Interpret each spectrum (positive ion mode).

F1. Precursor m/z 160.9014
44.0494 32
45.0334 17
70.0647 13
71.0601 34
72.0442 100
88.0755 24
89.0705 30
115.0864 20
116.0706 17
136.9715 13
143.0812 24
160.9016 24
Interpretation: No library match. No formula scored well. Eluted at 606 s. Energy setting: 35.

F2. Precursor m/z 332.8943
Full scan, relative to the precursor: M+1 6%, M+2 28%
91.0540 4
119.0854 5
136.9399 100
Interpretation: Reads as inorganic or metal-containing ion. Eluted at 599 s. Energy setting: 35.

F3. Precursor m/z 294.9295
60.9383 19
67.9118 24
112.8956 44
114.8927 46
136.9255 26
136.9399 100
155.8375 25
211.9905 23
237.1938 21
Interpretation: Reads as inorganic or metal-containing ion. Eluted at 597 s. Energy setting: 35.

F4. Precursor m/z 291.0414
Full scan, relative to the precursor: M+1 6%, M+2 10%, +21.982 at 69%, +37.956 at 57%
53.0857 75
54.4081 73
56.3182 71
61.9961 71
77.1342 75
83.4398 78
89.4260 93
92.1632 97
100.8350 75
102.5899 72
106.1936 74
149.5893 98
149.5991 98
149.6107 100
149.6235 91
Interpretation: Composition C8H16KN2O5S+; not identified further. Another ion of the same compound would help confirm this. Much of the strong signal is not assigned to this ion. Eluted at 609 s. Energy setting: 35.

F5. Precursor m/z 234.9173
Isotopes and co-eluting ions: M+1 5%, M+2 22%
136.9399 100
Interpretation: Reads as inorganic or metal-containing ion. Eluted at 598 s. Energy setting: 35.

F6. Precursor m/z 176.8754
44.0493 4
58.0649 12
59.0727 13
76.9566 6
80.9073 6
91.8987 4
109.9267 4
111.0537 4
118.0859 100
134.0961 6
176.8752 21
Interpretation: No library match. No formula scored well. Eluted at 602 s. Energy setting: 35.

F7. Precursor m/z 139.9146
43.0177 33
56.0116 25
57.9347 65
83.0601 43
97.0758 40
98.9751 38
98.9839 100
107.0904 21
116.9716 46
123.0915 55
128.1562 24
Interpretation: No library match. No formula scored well. The spectrum may be mixed. Eluted at 602 s. Energy setting: 35.

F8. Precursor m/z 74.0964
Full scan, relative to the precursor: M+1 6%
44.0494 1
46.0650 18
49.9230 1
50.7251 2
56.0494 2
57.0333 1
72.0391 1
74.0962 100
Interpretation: Composition C4H12N+; not identified further. Likely class: Organonitrogen compounds. Possibly formed in the source. Eluted at 606 s. Energy setting: 35.

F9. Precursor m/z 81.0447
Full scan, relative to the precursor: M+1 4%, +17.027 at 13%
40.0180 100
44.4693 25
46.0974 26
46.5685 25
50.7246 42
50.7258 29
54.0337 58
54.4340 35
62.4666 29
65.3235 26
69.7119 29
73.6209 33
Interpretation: Composition C4H5N2+; not identified further. Much of the strong signal is not assigned to this ion. Eluted at 609 s. Energy setting: 35.

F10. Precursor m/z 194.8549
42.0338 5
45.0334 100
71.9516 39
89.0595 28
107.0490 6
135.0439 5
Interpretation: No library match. No formula scored well. The spectrum may be mixed. Eluted at 607 s. Energy setting: 35.

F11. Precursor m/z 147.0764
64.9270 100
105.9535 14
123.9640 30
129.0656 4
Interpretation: Composition C5H11N2O3+; not identified further. Much of the strong signal is not assigned to this ion. The spectrum may be mixed. Eluted at 609 s. Energy setting: 35.

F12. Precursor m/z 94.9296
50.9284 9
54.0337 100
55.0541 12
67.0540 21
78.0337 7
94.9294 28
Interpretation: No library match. No formula scored well. Eluted at 603 s. Energy setting: 35.

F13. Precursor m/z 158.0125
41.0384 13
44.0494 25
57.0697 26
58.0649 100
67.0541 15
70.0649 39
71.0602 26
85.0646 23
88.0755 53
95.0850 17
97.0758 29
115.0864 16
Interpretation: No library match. No formula scored well. Low-mass fragments fit 41.0384 C3H5+. The spectrum may be mixed. Eluted at 607 s. Energy setting: 35.

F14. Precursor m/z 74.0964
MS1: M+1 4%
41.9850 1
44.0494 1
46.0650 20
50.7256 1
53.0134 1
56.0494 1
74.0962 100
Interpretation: Composition C4H12N+; not identified further. Possibly formed in the source. Eluted at 601 s. Energy setting: 35.

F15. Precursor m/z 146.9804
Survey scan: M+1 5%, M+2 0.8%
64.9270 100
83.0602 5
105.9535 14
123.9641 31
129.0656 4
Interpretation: Reads as inorganic or metal-containing ion. Eluted at 610 s. Energy setting: 35.

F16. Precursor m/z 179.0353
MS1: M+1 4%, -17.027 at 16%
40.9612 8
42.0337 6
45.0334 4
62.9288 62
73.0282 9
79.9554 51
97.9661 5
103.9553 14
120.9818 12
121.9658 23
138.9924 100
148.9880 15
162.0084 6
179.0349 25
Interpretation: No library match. No formula scored well. Low-mass fragments fit 73.0282 C3H5O2+. Eluted at 603 s. Energy setting: 35.

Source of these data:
Organism or sample type: Homo sapiens
Instrument: Thermo Orbitrap Fusion Lumos Tribrid
Health: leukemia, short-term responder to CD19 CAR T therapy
Material: CAR-T cells
Method: HILIC positive mode
Treatment: untreated control
Project: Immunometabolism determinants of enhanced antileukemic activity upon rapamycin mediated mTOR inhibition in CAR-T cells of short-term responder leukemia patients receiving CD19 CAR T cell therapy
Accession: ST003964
